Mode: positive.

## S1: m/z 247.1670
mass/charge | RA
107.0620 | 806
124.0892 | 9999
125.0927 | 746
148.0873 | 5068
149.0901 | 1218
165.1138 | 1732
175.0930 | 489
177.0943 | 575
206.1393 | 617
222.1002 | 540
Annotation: Ion formula probably C12H19N6+. A better scan would help confirm this. Some main peaks are unassigned, so the spectrum may be mixed. Eluted at 476 s.

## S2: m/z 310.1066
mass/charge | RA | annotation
182.0621 | 512 | C12H8NO+
210.0562 | 1556 | C13H8NO2+
210.0922 | 836 | C14H12NO+
238.0870 | 9999 | C15H12NO2+ loss of C3H4O2
239.0926 | 1584 | 
282.0765 | 2254 | C16H12NO4+ loss of C2H4
283.0741 | 402 | 
310.1076 | 3725 | precursor
Annotation: Ion formula probably C18H16NO4+. Eluted at 162 s.

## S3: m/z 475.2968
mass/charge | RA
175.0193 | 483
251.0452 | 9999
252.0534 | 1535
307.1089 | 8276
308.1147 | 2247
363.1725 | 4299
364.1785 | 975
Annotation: Composition C28H44O4P+; not identified further. A better scan would help confirm this. Eluted at 423 s.

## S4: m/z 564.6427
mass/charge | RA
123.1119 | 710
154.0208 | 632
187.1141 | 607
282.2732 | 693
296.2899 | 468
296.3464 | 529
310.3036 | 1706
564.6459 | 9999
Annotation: Ion formula probably C39H82N+. A better scan would help confirm this. Eluted at 466 s.

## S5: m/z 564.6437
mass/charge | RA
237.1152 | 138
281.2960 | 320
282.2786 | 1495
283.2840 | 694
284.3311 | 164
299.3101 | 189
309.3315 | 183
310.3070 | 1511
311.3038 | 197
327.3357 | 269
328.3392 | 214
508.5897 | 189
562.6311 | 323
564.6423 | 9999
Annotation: Ion formula probably C39H82N+. A better scan would help confirm this. Eluted at 556 s.

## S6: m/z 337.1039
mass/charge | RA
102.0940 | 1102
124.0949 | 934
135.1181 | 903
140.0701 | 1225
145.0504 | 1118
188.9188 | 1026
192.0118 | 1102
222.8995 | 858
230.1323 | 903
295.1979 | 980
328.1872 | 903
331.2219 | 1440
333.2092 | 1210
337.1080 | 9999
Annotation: Composition C18H18NaO5+; not identified further. Another ion of the same compound would help confirm this. Eluted at 335 s.

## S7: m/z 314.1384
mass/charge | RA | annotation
134.0730 | 528 | 
155.0778 | 542 | 
184.1258 | 904 | 
185.1131 | 615 | 
212.1109 | 767 | 
230.1523 | 571 | 
240.1061 | 687 | 
246.0329 | 535 | 
266.0764 | 521 | 
268.0979 | 9999 | C16H14NO3+ loss of C2H6O
269.1003 | 1590 | 
270.0691 | 535 | 
286.1091 | 3918 | C16H16NO4+ loss of C2H4
287.1150 | 803 | 
Annotation: Likely Coumarin 314, CCOC(=O)c1cc2cc3c4c(c2oc1=O)CCCN4CCC3 (C18H19NO4, [M+H]+). Class: Coumarins and derivatives. A better scan would help confirm this. Eluted at 351 s.
Candidates for C18H19NO4 [M+H]+, with the chance of each: Coumarin 314, CCOC(=O)c1cc2cc3c4c(c2oc1=O)CCCN4CCC3 88%; something else 12%

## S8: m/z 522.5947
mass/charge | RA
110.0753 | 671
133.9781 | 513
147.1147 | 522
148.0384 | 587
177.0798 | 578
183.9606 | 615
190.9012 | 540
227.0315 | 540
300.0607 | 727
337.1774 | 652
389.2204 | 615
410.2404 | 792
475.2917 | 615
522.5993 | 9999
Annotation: Ion formula probably C36H76N+. A better scan would help confirm this. Eluted at 548 s.

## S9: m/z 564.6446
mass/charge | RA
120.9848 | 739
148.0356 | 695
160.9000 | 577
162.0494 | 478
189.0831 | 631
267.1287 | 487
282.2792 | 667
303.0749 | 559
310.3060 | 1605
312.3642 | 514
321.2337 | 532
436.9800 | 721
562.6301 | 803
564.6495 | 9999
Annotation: Composition C39H82N+; not identified further. A better scan would help confirm this. Eluted at 459 s.

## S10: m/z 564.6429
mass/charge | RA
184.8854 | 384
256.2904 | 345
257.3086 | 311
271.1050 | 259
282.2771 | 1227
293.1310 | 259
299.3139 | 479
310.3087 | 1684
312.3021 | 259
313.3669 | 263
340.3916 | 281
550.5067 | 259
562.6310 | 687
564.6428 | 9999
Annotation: Ion formula probably C39H82N+. Eluted at 484 s.

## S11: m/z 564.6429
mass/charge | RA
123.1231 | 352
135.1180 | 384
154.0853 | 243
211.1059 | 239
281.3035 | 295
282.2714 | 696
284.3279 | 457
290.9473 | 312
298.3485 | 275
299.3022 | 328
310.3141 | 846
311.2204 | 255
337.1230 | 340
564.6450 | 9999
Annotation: Ion formula probably C39H82N+. A better scan would help confirm this. Eluted at 487 s.

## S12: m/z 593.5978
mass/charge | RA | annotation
309.3250 | 1716 | 
310.3099 | 9999 | C20H40NO+
311.3136 | 2356 | 
327.3371 | 1733 | C20H43N2O+
328.3387 | 506 | 
Annotation: [M+H]+ of C38H76N2O2; probably CCCCCCCCCCCCCCCCCC(=O)NCCNC(=O)CCCCCCCCCCCCCCCCC or a near isomer. Class: Fatty Acyls. Eluted at 562 s.
Candidates for C38H76N2O2 [M+H]+, with the chance of each: CCCCCCCCCCCCCCCCCC(=O)NCCNC(=O)CCCCCCCCCCCCCCCCC 75%; something else 25%

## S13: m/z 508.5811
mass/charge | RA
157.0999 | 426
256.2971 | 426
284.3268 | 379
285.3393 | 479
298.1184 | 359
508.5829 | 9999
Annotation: Ion formula probably C35H74N+. Eluted at 428 s.

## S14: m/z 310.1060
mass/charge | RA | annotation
210.0553 | 1727 | C13H8NO2+
210.0899 | 1205 | 
238.0862 | 9999 | C15H12NO2+ loss of C3H4O2
239.0895 | 2120 | 
282.0759 | 3833 | C16H12NO4+ loss of C2H4
283.0791 | 525 | 
308.2965 | 909 | 
310.1047 | 4563 | 
Annotation: Ion formula probably C18H16NO4+. Eluted at 164 s.

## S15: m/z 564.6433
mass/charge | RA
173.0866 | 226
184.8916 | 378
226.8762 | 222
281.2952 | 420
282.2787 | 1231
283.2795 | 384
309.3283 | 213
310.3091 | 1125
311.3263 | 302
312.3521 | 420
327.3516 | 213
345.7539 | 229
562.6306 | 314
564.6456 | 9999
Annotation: Ion formula probably C39H82N+. A better scan would help confirm this. Eluted at 490 s.

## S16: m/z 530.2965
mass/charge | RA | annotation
113.9914 | 506 | 
120.0855 | 762 | 
127.0910 | 2614 | 
132.1117 | 518 | 
155.0844 | 6679 | 
183.1445 | 674 | 
189.0894 | 506 | C7H13N2O4+
229.1566 | 9999 | C11H21N2O3+
230.1578 | 612 | 
256.1363 | 555 | C16H18NO2+
284.1438 | 1055 | C21H18N+
302.1441 | 499 | 
399.2131 | 587 | 
464.7636 | 487 | 
Annotation: Ion C27H40N5O6+, likely [M+H]+ of C27H39N5O6; structure open. Class: Polypeptides. A better scan would help confirm this. Eluted at 211 s.
Candidates for C27H39N5O6 [M+H]+, with the chance of each: CCC(C)C(NC(=O)C1CCCN1C(=O)C(Cc1ccccc1)NC(=O)C1CCCN1C(=O)CN)C(=O)O 44%; CC(C)CC(NC(=O)C1CCCN1C(=O)C(Cc1ccccc1)NC(=O)C1CCCN1C(=O)CN)C(=O)O 19%; something else 37%

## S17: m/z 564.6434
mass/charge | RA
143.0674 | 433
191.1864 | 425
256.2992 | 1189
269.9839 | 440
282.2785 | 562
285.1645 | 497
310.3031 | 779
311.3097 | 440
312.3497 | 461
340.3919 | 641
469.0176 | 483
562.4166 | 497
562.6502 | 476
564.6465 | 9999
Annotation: Composition C39H82N+; not identified further. Eluted at 468 s.

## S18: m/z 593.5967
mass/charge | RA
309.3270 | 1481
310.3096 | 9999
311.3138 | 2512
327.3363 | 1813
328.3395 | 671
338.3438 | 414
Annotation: Ion formula probably C38H77N2O2+. This spectrum alone may not be enough to confirm it. Eluted at 560 s.

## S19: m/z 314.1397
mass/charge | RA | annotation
109.0679 | 677 | 
124.0875 | 541 | 
145.0769 | 487 | 
168.0184 | 534 | 
184.1107 | 1001 | 
202.8879 | 467 | 
212.1081 | 1103 | C14H14NO+
225.0432 | 1854 | C13H7NO3+•
233.0748 | 507 | 
247.0801 | 528 | 
268.0963 | 9999 | C16H14NO3+ loss of C2H6O
269.1022 | 3064 | 
286.1071 | 3315 | C16H16NO4+ loss of C2H4
287.1028 | 487 | 
Annotation: Likely Coumarin 314, CCOC(=O)c1cc2cc3c4c(c2oc1=O)CCCN4CCC3 (C18H19NO4, [M+H]+). Class: Coumarins and derivatives. A better scan would help confirm this. Eluted at 344 s.
Candidates for C18H19NO4 [M+H]+, with the chance of each: Coumarin 314, CCOC(=O)c1cc2cc3c4c(c2oc1=O)CCCN4CCC3 89%; something else 11%

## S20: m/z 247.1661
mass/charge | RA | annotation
106.0709 | 408 | 
107.0620 | 1478 | C6H7N2+
107.0883 | 451 | 
124.0886 | 9999 | C6H10N3+
125.0912 | 979 | 
147.0688 | 465 | 
148.0888 | 3564 | C8H10N3+ loss of C4H9N3
149.0963 | 690 | 
165.1181 | 1965 | 
176.1056 | 415 | 
190.1072 | 507 | 
198.1400 | 465 | 
Annotation: Ion formula probably C12H19N6+. Eluted at 509 s.

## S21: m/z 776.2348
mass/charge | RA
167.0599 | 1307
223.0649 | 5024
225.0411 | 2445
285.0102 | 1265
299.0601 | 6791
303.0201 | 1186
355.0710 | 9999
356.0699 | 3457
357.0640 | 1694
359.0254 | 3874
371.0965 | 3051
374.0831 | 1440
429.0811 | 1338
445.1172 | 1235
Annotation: Likely siloxane background ion. Eluted at 544 s.

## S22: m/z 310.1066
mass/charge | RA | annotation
182.0597 | 556 | C12H8NO+
210.0565 | 1666 | C13H8NO2+
210.0903 | 987 | 
238.0867 | 9999 | C15H12NO2+ loss of C3H4O2
239.0898 | 1221 | 
282.0756 | 2453 | C16H12NO4+ loss of C2H4
310.1074 | 3674 | precursor
Annotation: Ion formula probably C18H16NO4+. Eluted at 161 s.

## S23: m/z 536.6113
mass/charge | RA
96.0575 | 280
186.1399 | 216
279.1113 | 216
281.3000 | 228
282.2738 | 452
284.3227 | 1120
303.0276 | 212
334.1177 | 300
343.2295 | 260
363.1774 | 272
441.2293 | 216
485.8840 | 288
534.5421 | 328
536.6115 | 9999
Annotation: Ion formula probably C37H78N+. A better scan would help confirm this. Eluted at 429 s.

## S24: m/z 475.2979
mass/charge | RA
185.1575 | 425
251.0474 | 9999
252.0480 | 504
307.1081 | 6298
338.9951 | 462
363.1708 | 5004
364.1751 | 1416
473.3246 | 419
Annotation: Composition C28H44O4P+; not identified further. A better scan would help confirm this. Eluted at 422 s.

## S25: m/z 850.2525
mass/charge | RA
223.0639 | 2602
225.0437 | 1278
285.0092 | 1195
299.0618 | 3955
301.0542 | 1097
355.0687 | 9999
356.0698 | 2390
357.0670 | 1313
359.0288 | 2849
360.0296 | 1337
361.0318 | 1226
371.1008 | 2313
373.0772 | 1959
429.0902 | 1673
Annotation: Likely siloxane background ion. Eluted at 567 s.

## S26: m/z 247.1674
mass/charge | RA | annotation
107.0666 | 453 | 
119.0525 | 414 | 
124.0888 | 9999 | C6H10N3+
125.0912 | 1806 | 
136.0966 | 453 | 
148.0876 | 2856 | C8H10N3+ loss of C4H9N3
149.0918 | 550 | 
163.0943 | 499 | 
165.1125 | 1153 | 
175.1018 | 479 | 
189.0927 | 550 | 
Annotation: Ion formula probably C12H19N6+. A better scan would help confirm this. Eluted at 508 s.

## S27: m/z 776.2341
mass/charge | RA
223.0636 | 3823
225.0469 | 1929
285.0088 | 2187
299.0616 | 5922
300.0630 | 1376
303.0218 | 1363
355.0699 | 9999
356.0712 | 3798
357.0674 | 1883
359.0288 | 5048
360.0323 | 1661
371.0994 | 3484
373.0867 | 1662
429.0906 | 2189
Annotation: Likely siloxane background ion. Eluted at 541 s.

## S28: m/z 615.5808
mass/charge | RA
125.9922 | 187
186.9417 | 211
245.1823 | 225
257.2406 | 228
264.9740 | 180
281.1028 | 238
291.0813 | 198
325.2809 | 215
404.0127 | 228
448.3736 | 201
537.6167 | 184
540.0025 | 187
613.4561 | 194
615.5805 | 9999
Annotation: Composition C38H76N2NaO2+; not identified further. Another ion of the same compound would help confirm this. Eluted at 561 s.

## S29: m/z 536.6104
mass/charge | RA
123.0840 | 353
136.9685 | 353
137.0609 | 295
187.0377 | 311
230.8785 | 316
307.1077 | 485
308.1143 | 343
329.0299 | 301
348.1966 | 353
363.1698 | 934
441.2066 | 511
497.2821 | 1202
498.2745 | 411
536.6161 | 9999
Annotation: Ion formula probably C37H78N+. A better scan would help confirm this. Eluted at 422 s.

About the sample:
MS platform: impact
Study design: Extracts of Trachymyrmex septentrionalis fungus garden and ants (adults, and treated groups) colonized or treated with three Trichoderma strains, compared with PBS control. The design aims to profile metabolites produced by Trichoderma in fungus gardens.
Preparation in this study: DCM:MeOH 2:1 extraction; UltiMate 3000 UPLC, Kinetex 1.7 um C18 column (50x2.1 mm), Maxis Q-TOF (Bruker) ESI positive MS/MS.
This injection: material: sulfonamide standard mix; run type: standard
Data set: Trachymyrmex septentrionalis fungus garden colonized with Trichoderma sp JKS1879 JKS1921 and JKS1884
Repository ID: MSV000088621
